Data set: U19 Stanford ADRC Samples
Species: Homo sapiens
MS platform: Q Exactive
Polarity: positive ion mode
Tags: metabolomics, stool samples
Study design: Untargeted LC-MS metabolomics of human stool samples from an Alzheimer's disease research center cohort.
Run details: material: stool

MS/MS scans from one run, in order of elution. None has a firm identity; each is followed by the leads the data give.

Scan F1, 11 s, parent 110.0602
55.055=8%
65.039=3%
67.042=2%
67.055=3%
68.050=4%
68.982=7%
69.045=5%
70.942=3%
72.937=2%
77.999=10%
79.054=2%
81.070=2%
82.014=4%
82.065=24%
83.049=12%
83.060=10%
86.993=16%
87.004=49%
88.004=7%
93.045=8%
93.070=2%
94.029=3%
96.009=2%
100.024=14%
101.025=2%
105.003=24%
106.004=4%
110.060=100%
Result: Composition C6H8NO+; not identified further. This scan alone may not settle the call.

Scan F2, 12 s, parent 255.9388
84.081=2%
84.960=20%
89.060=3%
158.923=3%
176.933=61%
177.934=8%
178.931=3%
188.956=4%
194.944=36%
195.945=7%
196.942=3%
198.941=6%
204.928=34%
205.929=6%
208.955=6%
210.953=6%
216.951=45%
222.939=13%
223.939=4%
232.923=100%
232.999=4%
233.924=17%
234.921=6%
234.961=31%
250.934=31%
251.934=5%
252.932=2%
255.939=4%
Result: Likely inorganic or metal-containing ion.

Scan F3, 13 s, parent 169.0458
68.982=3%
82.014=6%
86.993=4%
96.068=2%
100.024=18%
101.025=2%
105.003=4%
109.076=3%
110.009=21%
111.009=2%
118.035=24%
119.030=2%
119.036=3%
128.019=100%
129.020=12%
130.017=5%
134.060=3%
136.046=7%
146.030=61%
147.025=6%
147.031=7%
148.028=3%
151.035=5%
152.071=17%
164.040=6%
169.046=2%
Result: Likely magnesium adduct ion: MgC5H9N2O3+. This scan alone may not settle the call.

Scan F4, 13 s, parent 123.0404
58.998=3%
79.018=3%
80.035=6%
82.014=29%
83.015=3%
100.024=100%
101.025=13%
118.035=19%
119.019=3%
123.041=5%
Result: Likely magnesium adduct ion: MgC4H7N2O+.

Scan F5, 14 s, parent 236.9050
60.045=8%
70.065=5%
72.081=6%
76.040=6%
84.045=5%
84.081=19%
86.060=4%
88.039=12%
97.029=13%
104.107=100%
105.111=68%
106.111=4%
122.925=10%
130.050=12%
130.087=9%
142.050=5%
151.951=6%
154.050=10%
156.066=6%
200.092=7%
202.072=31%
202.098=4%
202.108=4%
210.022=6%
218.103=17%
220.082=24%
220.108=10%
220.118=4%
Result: Unassigned.

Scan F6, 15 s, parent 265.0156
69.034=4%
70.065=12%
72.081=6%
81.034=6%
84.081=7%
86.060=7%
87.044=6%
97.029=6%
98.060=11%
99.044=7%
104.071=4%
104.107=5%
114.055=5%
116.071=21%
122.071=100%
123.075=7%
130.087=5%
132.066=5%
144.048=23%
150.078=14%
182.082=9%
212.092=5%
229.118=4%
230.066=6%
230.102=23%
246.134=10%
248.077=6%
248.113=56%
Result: Small ions: 97.029 C5H5O2+, 81.034 C5H5O+.

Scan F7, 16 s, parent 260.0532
70.065=13% C4H8N+ loss of C2H7O8P
72.081=11% C4H10N+ loss of C2H5O8P
84.045=6% C4H6NO+ loss of C2H9O7P
84.081=32% C5H10N+ loss of CH5O8P
86.060=7% C4H8NO+ loss of C2H7O7P
86.096=15% C5H12N+ loss of CH3O8P
97.028=5% C5H5O2+ loss of CH10NO6P
98.984=6% H4O4P+ loss of C6H11NO4
109.029=6% C6H5O2+ loss of H10NO6P
112.087=6%
114.055=7% C5H8NO2+ loss of CH7O6P
116.071=6% C5H10NO2+ loss of CH5O6P
126.092=7%
129.102=15%
130.087=18% C6H12NO2+ loss of H3O6P
130.098=17%
132.077=5%
132.102=45%
146.093=21%
147.113=13%
200.103=15%
216.123=7%
236.941=8%
242.114=15%
242.139=8%
243.134=8%
244.118=13%
260.053=100% precursor
Result: Ion formula probably C6H15NO8P+. This scan alone may not settle the call.

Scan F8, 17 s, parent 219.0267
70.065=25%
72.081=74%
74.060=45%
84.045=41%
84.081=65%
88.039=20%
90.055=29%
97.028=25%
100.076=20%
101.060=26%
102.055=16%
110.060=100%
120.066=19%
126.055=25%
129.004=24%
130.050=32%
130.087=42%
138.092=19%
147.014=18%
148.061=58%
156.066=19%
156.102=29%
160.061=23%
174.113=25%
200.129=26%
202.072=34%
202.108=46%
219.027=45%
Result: Small ions: 130.050 C5H8NO3+, 102.055 C4H8NO2+, 97.028 C5H5O2+, 90.055 C3H8NO2+, 88.039 C3H6NO2+, 84.045 C4H6NO+, 74.060 C3H8NO+, 70.065 C4H8N+. Possible markers: 84.045 (glutamate or glutamine fragment), 70.065 (proline immonium).

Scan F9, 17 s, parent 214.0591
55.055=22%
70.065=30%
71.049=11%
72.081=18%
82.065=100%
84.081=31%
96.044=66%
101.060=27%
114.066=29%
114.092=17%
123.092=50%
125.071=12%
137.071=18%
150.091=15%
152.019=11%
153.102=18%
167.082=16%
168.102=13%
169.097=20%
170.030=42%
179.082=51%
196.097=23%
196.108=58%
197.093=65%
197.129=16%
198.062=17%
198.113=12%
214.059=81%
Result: Ion formula probably C6H13KN3O3+. This scan alone may not settle the call.

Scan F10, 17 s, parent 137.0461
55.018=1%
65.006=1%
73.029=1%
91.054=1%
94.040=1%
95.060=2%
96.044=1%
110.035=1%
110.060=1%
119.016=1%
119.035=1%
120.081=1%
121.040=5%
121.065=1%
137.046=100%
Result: Composition C5H5N4O+; not identified further.

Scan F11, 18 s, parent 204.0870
60.045=7% C2H6NO+ loss of C6H8O4
70.065=5% C4H8N+ loss of C4H6O5
72.081=7% C4H10N+ loss of C4H4O5
81.034=3%
84.045=22% C4H6NO+ loss of C4H8O4
84.081=7% C5H10N+ loss of C3H4O5
90.055=3%
96.044=9% C5H6NO+ loss of C3H8O4
97.029=4% C5H5O2+ loss of C3H9NO3
98.060=9% C5H8NO+ loss of C3H6O4
102.055=3%
109.029=4%
114.066=5%
116.071=9% C5H10NO2+ loss of C3H4O3
126.055=46% C6H8NO2+ loss of C2H6O3
127.059=3%
130.050=8% C5H8NO3+ loss of C3H6O2
138.055=100% C7H8NO2+ loss of CH6O3
139.059=8%
140.071=5% C7H10NO2+ loss of CH2O2 + H2O
144.066=31% C6H10NO3+ loss of C2H4O2
148.061=5% C5H10NO4+ loss of C3H4O
158.081=5% C7H12NO3+ loss of CH2O2
168.066=12% C8H10NO3+ loss of 2 H2O
170.045=5% C7H8NO4+ loss of CH6O
186.076=13% C8H12NO4+ loss of H2O
186.113=9%
204.087=6% precursor
Result: [M+H-H2O]+ of C8H15NO6; probably N-acetylglucosamine, CC(=O)NC1C(O)OC(CO)C(O)C1O or a near isomer. Class: Organooxygen compounds.
Chance of each structure for C8H15NO6 [M+H-H2O]+: N-acetylglucosamine, CC(=O)NC1C(O)OC(CO)C(O)C1O, p=44%; N-Acetyl-D-Mannosamine, CC(=O)NC(C=O)C(O)C(O)C(O)CO, p=5%; CC(=O)NC1C(O)C(O)OC(CO)C1O, p=4%; something else, p=47%

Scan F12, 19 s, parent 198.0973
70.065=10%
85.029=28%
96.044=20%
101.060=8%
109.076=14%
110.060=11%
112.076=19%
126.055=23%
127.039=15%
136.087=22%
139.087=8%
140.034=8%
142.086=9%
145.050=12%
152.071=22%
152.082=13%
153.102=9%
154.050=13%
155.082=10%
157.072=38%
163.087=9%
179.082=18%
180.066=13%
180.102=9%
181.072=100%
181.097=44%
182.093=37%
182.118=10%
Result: Ion formula probably C6H16NO6+. This scan alone may not settle the call.

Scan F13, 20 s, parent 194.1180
70.065=1% C4H8N+ loss of C7H8O2
86.060=1% C4H8NO+ loss of C7H8O
87.044=2% C4H7O2+ loss of C7H9N
95.060=1%
96.044=4% C5H6NO+ loss of C6H10O
100.076=3% C5H10NO+ loss of C6H6O
101.060=1% C5H9O2+ loss of C6H7N
107.073=7% C7H9N+•
108.081=5% C7H10N+ loss of C4H6O2
109.076=1%
110.060=1% C6H8NO+ loss of C5H8O
118.032=1%
124.040=2% C6H6NO2+ loss of C5H10
134.060=1% C8H8NO+ loss of C3H8O
134.097=1% C9H12N+ loss of C2H4O2
136.076=1% C8H10NO+ loss of C3H6O
148.076=4% C9H10NO+ loss of C2H6O
150.055=1% C8H8NO2+ loss of C3H8
150.091=2% C9H12NO+ loss of C2H4O
152.071=1% C8H10NO2+ loss of C3H6
158.081=1%
163.061=3%
176.071=1%
176.092=1%
176.107=2% C11H14NO+ loss of H2O
177.066=1%
178.086=2% C10H12NO2+ loss of CH4
194.118=100% precursor
Result: Likely formula C11H15NO2 ([M+H]+, ion C11H16NO2+).

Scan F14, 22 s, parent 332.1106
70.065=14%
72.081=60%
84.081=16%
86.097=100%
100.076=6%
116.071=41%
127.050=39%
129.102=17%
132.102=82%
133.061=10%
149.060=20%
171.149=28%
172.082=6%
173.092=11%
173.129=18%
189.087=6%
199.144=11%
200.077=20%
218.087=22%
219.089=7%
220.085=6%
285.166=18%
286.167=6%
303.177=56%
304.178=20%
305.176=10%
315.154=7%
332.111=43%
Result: Candidate ion formulas, none certain: C13H14N7O4+ (score 0.11, explains 64%). Small ions: 173.129 C8H17N2O2+, 173.092 C7H13N2O3+, 171.149 C9H19N2O+, 132.102 C6H14NO2+, 129.102 C6H13N2O+, 127.050 C5H7N2O2+, 116.071 C5H10NO2+, 100.076 C5H10NO+, 86.097 C5H12N+, 84.081 C5H10N+, 72.081 C4H10N+, 70.065 C4H8N+. Possible markers: 86.097 (leucine or isoleucine immonium), 84.081 (lysine or pipecolate immonium).

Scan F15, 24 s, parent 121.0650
53.039=1%
56.050=11%
57.034=1%
72.081=2%
74.060=21%
75.064=1%
77.039=1%
79.018=4% C5H3O+ loss of C3H6
79.054=1%
81.045=1%
84.045=1%
88.023=1%
91.054=22% C7H7+ loss of CH2O
92.058=2%
93.045=1%
93.070=41% C7H9+ loss of CO
94.065=1%
94.073=3%
95.049=12% C6H7O+ loss of C2H2
102.055=6%
103.054=26% C8H7+ loss of H2O
104.058=3%
105.045=1%
105.070=2%
107.073=10%
121.065=100% precursor
Result: Composition C8H9O+; not identified further. This scan alone may not settle the call.

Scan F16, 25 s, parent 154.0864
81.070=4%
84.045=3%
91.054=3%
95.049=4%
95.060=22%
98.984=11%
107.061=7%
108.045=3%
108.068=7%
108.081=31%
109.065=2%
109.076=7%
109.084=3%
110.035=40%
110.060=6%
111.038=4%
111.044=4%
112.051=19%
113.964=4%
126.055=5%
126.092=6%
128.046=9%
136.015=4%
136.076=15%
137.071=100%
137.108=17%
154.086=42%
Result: Composition C8H12NO2+; not identified further. This scan alone may not settle the call.

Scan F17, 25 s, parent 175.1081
55.055=7% C4H7+ loss of C3H8N2O3
58.066=8% C3H8N+ loss of C4H7NO3
60.081=15% C3H10N+ loss of C4H5NO3
70.065=57% C4H8N+ loss of C3H7NO3
72.081=71% C4H10N+ loss of C3H5NO3
76.076=7% C3H10NO+ loss of C4H5NO2
86.060=29% C4H8NO+ loss of C3H7NO2
87.044=13% C4H7O2+ loss of C3H8N2O
98.060=8% C5H8NO+ loss of C2H7NO2
101.060=16% C5H9O2+ loss of C2H6N2O
102.055=7% C4H8NO2+ loss of C3H7NO
112.076=27% C6H10NO+ loss of CH5NO2
113.071=55% C5H9N2O+ loss of C2H6O2
114.055=15% C5H8NO2+ loss of C2H7NO
115.087=33% C5H11N2O+ loss of C2H4O2
116.071=23% C5H10NO2+ loss of C2H5NO
118.086=49% C5H12NO2+ loss of C2H3NO
128.071=13% C6H10NO2+ loss of CH5NO
129.102=60% C6H13N2O+ loss of CH2O2
130.087=20% C6H12NO2+ loss of CH3NO
130.123=20%
140.071=11% C7H10NO2+ loss of H2O + NH3
140.107=18%
156.102=7%
158.081=17% C7H12NO3+ loss of NH3
158.118=7%
159.077=100% C6H11N2O3+ loss of CH4
175.108=8% precursor
Result: [M+H]+ of C7H14N2O3; probably Gly-Val, CC(C)C(NC(=O)CN)C(=O)O or a near isomer. Class: Carboxylic acids and derivatives.
Chance of each structure for C7H14N2O3 [M+H]+: Gly-Val, CC(C)C(NC(=O)CN)C(=O)O, p=83%; something else, p=17%

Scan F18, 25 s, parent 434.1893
70.065=11% C4H8N+
72.081=26% C4H10N+
84.081=7% C5H10N+
86.097=6% C5H12N+
112.039=6% C5H6NO2+
112.112=5% C7H14N+
121.065=5% C8H9O+
127.087=19% C6H11N2O+
129.139=5% C7H17N2+
132.102=4% C6H14NO2+
137.046=23%
151.087=5% C8H11N2O+
159.059=6% C6H11N2OS+
169.097=50% C8H13N2O2+
170.101=5%
182.082=4% C9H12NO3+
183.113=6% C9H15N2O2+
201.070=32%
235.057=6%
240.171=6% C12H22N3O2+ loss of C5H10N2O2S2
257.197=6% C12H25N4O2+ loss of C5H7NO2S2
266.100=4% C9H20N3O2S2+ loss of C8H12N2O2
272.143=6% C12H22N3O2S+ loss of C5H10N2O2S
306.131=6% C12H24N3O2S2+ loss of C5H8N2O2
323.157=12% C12H27N4O2S2+ loss of C5H5NO2
392.178=4% C15H30N5O3S2+ loss of C2H2O
416.178=8% C17H30N5O3S2+ loss of H2O
434.189=100% precursor
Result: Likely formula C17H31N5O4S2 ([M+H]+, ion C17H32N5O4S2+). Class: Carboxylic acids and derivatives.

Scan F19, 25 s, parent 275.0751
70.065=7% C4H8N+
72.081=5% C4H10N+
84.045=4% C4H6NO+ loss of C6H6N3NaO3
84.081=4% C5H10N+ loss of C5H2N3NaO4
86.097=22%
88.039=4% C3H6NO2+ loss of C7H6N3NaO2
101.060=4%
112.076=5% C6H10NO+ loss of C4H2N3NaO3
116.071=4%
118.087=3%
126.055=4%
129.103=4%
130.087=4%
131.082=4%
132.102=6%
138.055=10% C7H8NO2+ loss of C3H4N3NaO2
143.118=29%
144.102=7%
159.028=100% C5H4N4NaO+ loss of C5H8O3
160.031=6%
171.113=4%
210.113=4%
212.128=4%
215.094=12%
216.097=4%
230.139=17%
258.134=15%
275.076=3% precursor
Result: [M+Na]+ of C10H12N4O4; best candidate, uncertain: Deoxyinosine, O=c1[nH]cnc2c1ncn2C1CC(O)C(CO)O1. Class: Purine nucleosides.
Chance of each structure for C10H12N4O4 [M+Na]+: Deoxyinosine, O=c1[nH]cnc2c1ncn2C1CC(O)C(CO)O1, p=70%; something else, p=30%
